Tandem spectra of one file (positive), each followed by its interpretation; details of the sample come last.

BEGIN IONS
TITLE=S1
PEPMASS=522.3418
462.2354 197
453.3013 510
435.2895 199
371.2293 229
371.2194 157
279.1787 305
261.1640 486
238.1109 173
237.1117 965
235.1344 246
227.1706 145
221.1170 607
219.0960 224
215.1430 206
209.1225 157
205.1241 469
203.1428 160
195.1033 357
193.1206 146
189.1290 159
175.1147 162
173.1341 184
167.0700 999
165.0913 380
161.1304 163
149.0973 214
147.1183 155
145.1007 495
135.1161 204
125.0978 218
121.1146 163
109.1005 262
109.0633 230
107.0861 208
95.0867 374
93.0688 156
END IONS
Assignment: Best ion formula, uncertain: C29H48NO7+. RT = 295 s

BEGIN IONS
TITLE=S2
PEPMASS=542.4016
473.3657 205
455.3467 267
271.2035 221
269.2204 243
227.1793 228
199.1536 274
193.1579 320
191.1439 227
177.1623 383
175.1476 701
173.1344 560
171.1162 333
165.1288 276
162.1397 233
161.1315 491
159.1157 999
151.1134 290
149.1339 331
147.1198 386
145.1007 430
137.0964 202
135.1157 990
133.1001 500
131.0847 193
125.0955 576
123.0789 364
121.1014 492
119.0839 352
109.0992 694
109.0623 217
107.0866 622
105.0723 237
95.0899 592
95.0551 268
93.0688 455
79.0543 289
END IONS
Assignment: Fragments with one fitting formula: 171.1162 C13H15+, 145.1007 C11H13+, 137.0964 C9H13O+, 79.0543 C6H7+. RT = 297 s

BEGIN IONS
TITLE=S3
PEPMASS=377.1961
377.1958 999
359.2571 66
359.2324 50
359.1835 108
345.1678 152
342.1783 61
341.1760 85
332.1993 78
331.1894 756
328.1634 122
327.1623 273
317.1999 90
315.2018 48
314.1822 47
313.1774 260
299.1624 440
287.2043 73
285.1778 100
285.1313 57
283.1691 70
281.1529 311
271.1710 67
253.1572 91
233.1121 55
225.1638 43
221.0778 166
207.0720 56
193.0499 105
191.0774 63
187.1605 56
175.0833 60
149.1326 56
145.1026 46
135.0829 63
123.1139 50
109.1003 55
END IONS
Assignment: Ion C21H29O6+, likely [M+H]+ of C21H28O6; structure open. RT = 302 s

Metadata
Source given for the study: eudicotyledons
Mass spectrometer: Maxis II q-TOF
Preparation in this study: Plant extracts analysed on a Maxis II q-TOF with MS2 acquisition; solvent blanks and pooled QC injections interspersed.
Title: Various plant parts
MassIVE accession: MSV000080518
